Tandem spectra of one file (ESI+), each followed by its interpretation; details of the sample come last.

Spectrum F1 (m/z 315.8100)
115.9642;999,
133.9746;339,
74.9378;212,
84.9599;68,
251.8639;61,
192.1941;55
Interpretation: Likely inorganic or metal-containing ion. Elutes at 444 s.

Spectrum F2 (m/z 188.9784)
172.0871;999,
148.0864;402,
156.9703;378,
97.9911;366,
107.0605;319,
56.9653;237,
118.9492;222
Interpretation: Formula: undetermined. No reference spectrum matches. Elutes at 448 s.

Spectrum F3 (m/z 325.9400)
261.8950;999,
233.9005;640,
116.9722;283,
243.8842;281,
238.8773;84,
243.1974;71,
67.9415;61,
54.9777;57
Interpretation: Likely inorganic or metal-containing ion. Elutes at 469 s.

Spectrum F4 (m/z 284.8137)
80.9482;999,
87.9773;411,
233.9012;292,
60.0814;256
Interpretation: Likely inorganic or metal-containing ion. Elutes at 705 s.

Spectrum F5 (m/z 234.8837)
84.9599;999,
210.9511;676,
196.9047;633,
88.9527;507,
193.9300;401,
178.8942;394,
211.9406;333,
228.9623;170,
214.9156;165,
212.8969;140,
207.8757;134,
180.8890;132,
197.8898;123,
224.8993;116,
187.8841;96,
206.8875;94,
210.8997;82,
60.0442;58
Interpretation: Likely inorganic or metal-containing ion. Elutes at 720 s.

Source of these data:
MS platform: Q Exactive
Sample metadata: run type: blank
Dataset: ABX 3D Mouse Plates 22-28
